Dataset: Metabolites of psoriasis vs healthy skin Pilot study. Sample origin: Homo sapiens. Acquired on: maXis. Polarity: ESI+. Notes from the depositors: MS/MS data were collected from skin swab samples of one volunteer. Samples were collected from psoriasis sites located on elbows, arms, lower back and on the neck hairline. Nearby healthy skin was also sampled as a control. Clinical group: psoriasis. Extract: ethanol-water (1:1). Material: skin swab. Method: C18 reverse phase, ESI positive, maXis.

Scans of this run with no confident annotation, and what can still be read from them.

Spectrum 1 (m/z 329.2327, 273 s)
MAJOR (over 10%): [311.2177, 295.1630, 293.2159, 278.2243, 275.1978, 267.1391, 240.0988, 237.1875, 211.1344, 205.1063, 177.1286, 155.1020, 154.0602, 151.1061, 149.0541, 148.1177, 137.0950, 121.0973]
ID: Ion formula probably C18H33O5+. Much of the strong signal is not assigned to this ion.

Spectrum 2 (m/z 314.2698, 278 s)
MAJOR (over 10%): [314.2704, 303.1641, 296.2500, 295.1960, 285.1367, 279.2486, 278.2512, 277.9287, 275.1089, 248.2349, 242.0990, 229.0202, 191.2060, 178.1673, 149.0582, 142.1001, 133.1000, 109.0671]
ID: Ion formula probably C18H36NO3+. Much of the strong signal is not assigned to this ion.

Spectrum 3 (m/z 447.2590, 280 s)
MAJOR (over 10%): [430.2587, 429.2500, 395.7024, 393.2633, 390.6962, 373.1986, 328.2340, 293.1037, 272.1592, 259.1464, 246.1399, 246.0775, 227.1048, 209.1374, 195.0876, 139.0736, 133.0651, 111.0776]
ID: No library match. No formula scored well.

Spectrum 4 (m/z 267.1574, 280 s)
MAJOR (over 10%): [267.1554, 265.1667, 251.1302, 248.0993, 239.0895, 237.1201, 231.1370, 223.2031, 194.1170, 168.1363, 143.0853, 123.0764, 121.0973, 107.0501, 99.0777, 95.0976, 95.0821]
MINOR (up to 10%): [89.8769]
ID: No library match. No formula scored well. Neutral losses: 2 H2O to 231.1370. Small ions: 121.0973 C4H13N2O2+.

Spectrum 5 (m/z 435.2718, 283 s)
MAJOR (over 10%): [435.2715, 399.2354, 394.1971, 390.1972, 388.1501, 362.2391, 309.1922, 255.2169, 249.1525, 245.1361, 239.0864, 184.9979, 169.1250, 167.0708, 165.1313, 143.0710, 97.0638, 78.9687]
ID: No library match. No formula scored well. Small ions: 167.0708 C9H11O3+.

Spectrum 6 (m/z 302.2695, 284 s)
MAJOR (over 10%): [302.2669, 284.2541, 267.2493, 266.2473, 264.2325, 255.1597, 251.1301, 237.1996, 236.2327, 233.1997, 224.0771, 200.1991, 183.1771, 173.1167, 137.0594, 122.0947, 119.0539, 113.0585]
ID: The ion is C17H36NO3+.

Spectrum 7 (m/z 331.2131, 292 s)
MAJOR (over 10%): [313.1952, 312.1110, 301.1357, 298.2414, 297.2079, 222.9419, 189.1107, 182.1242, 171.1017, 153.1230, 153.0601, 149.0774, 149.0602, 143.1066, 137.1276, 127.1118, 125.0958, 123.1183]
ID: The ion is C17H31O6+. This scan alone may not settle the call.

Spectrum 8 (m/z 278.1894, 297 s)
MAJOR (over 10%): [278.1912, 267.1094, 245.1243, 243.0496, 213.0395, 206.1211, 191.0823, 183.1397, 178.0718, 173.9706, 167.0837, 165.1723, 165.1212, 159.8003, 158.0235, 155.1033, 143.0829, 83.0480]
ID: Ion formula probably C20H24N+. This scan alone may not settle the call. Much of the strong signal is not assigned to this ion.

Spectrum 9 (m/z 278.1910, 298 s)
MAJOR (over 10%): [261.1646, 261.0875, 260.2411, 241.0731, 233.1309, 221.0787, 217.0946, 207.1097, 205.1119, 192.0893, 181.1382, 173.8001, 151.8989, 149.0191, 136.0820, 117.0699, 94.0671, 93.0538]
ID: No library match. No formula scored well. Neutral losses: NH3 to 261.1646. Small ions: 117.0699 C9H9+.

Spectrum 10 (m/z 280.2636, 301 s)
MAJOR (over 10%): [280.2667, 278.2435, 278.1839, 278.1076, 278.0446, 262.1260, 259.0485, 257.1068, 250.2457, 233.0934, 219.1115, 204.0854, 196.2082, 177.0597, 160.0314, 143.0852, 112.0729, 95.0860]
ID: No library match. No formula scored well. Small ions: 95.0860 C7H11+.

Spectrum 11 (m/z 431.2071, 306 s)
MAJOR (over 10%): [298.1390, 297.1339 [C15H21O6+ (C9H10O lost)], 134.0677, 133.0650 [C9H9O+]]
MINOR (up to 10%): [299.1388, 280.1246, 265.7983, 261.1132, 225.9200, 221.1674, 209.1517, 175.0761 [C11H11O2+], 151.0728, 147.0660 [C6H11O4+], 129.0556, 125.1004, 105.0689 [C8H9+], 95.0860]
ID: Ion formula probably C24H31O7+. Estimated probability 0.87.

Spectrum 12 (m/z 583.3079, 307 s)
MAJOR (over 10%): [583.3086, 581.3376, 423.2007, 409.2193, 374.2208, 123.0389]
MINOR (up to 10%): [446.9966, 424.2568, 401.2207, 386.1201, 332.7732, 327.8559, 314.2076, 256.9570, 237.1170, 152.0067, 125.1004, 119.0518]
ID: Ion formula probably C28H48NaO11+. This ion alone may not settle the call.

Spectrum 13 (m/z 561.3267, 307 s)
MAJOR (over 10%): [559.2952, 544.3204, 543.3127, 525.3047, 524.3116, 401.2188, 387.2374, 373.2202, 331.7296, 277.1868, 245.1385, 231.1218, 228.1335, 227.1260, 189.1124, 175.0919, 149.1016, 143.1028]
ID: The ion is C28H49O11+. This scan alone may not settle the call.

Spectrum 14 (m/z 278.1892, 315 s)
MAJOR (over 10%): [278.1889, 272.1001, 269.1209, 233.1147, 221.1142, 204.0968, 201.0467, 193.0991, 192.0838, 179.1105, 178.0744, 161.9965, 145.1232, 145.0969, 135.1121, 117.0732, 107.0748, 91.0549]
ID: Ion formula probably C20H24N+. This scan alone may not settle the call. Much of the strong signal is not assigned to this ion.

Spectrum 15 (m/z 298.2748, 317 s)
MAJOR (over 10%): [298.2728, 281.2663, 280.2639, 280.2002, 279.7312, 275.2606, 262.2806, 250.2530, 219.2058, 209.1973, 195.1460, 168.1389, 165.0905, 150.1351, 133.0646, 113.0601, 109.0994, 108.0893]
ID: The ion is C18H36NO2+. Much of the strong signal is not assigned to this ion.

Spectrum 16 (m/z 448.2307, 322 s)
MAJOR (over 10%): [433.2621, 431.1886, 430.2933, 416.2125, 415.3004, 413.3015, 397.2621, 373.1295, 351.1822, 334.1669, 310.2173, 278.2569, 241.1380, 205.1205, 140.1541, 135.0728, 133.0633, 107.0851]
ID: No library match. No formula scored well. Small ions: 107.0851 C8H11+.

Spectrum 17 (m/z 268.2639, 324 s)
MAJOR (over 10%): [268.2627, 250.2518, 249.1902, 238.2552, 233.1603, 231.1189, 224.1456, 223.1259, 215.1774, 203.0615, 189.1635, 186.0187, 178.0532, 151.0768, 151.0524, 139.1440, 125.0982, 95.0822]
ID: Ion formula probably C17H34NO+. This ion alone may not settle the call. Much of the strong signal is not assigned to this ion.

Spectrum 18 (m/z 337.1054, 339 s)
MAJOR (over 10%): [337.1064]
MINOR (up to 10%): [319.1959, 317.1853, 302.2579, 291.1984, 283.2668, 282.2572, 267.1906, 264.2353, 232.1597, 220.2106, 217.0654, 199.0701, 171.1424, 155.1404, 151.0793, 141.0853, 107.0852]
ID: The ion is C18H18NaO5+. This ion alone may not settle the call.

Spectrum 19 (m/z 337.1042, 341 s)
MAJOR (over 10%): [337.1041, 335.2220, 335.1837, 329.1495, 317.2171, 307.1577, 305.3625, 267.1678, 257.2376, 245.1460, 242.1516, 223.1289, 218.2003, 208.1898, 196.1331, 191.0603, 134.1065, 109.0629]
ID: Ion formula probably C18H18NaO5+. This ion alone may not settle the call. Much of the strong signal is not assigned to this ion.

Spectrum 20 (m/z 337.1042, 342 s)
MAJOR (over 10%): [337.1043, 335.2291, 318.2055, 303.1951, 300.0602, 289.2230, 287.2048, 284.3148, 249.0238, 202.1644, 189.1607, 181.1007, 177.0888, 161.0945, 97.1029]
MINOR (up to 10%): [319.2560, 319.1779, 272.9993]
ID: Ion formula probably C18H18NaO5+. This ion alone may not settle the call.

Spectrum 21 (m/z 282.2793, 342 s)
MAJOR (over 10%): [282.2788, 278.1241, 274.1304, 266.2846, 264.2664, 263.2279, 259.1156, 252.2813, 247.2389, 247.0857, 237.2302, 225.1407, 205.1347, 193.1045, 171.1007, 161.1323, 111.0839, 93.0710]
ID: Ion formula probably C18H36NO+. Much of the strong signal is not assigned to this ion.

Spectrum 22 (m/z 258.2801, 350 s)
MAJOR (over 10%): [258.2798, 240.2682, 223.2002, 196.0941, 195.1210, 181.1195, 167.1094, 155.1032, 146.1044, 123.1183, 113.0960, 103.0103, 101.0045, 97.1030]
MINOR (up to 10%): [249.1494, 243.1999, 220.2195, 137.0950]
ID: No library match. No formula scored well. Neutral losses: H2O to 240.2682.

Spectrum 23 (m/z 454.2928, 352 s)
MAJOR (over 10%): [454.2898 [C21H45NO7P+ (precursor)], 283.2836, 282.2785 [C18H36NO+ (C3H9O6P lost)]]
MINOR (up to 10%): [437.2698, 435.2850, 423.7248, 415.2599, 369.1008, 355.2247 [C16H36O6P+ (C5H9NO lost)], 326.1341, 293.2059, 273.2294, 269.8879, 201.0439, 164.1213, 143.9927, 140.0671, 135.0821]
ID: Likely GPNAE 16:0, CCCCCCCCCCCCCCCC(=O)NCCOP(=O)(O)OCC(O)CO or a close isomer (C21H44NO7P, [M+H]+). Likely class: Glycerophospholipids. Estimated probability 0.85.
Chance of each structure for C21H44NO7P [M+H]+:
GPNAE 16:0, CCCCCCCCCCCCCCCC(=O)NCCOP(=O)(O)OCC(O)CO 0.85
something else 0.15

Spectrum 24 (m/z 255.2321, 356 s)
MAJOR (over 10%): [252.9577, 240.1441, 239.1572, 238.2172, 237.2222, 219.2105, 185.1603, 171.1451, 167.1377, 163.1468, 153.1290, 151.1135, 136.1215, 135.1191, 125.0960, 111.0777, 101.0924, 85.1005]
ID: The ion is C16H31O2+. Much of the strong signal is not assigned to this ion.

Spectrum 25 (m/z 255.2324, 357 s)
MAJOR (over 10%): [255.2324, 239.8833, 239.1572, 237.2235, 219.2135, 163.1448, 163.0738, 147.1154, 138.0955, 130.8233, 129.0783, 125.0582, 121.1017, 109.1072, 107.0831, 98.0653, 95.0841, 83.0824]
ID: Ion C16H31O2+, likely [M+H]+ of C16H30O2; structure open. Much of the strong signal is not assigned to this ion.
